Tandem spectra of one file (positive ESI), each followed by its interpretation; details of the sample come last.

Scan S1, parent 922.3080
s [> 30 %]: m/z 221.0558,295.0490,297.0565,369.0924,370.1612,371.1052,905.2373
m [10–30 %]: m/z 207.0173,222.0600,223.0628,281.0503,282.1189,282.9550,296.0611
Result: Likely siloxane background ion. A better scan would help confirm this. Estimated probability 0.93. RT 25.0 min.

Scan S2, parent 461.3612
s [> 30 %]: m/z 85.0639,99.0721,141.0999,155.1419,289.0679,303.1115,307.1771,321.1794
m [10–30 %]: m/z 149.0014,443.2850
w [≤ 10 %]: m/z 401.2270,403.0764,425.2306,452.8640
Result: Best ion formula, uncertain: C29H49O4+. A better scan would help confirm this. Much of the strong signal is not assigned to this ion. RT 24.8 min.

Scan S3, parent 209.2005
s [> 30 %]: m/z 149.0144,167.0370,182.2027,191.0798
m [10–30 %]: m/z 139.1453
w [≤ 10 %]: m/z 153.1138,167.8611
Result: Ion formula C13H25N2+; adduct and structure open. A better scan would help confirm this. Much of the strong signal is not assigned to this ion. RT 24.8 min.

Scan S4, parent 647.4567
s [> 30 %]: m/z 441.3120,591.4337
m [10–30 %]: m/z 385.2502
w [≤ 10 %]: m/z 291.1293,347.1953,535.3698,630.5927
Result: Ion formula C42H64O3P+; adduct and structure open. A better scan would help confirm this. RT 24.6 min.

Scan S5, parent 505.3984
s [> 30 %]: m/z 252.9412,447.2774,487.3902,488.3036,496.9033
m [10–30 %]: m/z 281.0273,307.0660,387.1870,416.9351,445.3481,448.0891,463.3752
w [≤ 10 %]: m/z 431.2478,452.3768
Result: Best ion formula, uncertain: C30H53N2O4+. A better scan would help confirm this. RT 24.6 min.

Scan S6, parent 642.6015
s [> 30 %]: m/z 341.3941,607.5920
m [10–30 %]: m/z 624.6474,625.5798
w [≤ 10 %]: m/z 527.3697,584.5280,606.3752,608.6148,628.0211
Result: Best ion formula, uncertain: C39H80NO5+. RT 25.0 min.

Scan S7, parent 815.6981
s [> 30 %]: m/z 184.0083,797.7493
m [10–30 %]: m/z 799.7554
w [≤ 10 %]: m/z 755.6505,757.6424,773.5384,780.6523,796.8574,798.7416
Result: Ion formula C47H96N2O6P+; adduct and structure open. A better scan would help confirm this. RT 24.3 min.

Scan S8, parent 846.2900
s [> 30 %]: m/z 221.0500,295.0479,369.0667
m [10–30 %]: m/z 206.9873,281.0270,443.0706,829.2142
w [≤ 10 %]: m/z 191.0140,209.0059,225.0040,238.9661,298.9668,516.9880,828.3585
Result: Likely siloxane background ion. A better scan would help confirm this. Estimated probability 0.93. RT 24.4 min.

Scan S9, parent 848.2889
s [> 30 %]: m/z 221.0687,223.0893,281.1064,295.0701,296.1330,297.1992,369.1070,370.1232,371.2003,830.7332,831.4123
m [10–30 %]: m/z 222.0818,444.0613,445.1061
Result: Likely siloxane background ion. A better scan would help confirm this. Estimated probability 0.93. RT 24.6 min.

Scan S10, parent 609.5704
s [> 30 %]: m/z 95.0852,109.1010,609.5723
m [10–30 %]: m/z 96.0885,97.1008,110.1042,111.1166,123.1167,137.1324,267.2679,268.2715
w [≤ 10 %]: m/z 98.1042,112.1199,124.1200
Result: Best ion formula, uncertain: C39H75O4+. What was isolated is the M+2 isotope of that ion. Estimated probability 0.59. RT 25.0 min.

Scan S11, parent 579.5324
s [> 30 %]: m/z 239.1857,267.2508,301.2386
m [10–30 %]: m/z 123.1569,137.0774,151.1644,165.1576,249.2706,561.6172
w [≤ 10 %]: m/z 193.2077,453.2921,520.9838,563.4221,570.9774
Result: Ion formula C37H71O4+; adduct and structure open. A better scan would help confirm this. RT 24.3 min.

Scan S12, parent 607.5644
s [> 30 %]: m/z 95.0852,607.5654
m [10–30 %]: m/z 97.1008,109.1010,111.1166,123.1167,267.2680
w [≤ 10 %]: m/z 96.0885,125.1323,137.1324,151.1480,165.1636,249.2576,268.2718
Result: Ion formula C39H75O4+; adduct and structure open. Estimated probability 1.00. RT 24.9 min.
Peak formulas, by exact mass: 607.5654 = precursor; 267.2680 = C18H35O+; 249.2576 = C18H33+; 165.1636 = C12H21+; 151.1480 = C11H19+; 137.1324 = C10H17+; 125.1323 = C9H17+; 123.1167 = C9H15+; 111.1166 = C8H15+; 109.1010 = C8H13+; 97.1008 = C7H13+; 95.0852 = C7H11+

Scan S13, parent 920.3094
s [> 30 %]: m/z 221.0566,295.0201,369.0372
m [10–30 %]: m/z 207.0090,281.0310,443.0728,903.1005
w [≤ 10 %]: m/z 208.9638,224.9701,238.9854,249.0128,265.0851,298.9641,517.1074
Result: Likely siloxane background ion. A better scan would help confirm this. Estimated probability 0.93. RT 25.0 min.

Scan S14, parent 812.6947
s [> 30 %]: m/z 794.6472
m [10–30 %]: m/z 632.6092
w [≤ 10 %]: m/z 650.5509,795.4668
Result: Best ion formula, uncertain: C48H94NO8+. Much of the strong signal is not assigned to this ion. RT 24.4 min.

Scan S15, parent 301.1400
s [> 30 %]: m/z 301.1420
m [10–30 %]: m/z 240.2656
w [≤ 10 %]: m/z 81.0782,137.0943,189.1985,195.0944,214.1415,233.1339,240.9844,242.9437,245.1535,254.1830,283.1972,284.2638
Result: Ion formula C16H22NaO4+; adduct and structure open. Another ion of the same compound would help confirm this. RT 24.9 min.

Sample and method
Instrument: LTQ Velos ETD
Run type: pooled QC
Method: lipidomics LC-MS/MS positive mode
Title: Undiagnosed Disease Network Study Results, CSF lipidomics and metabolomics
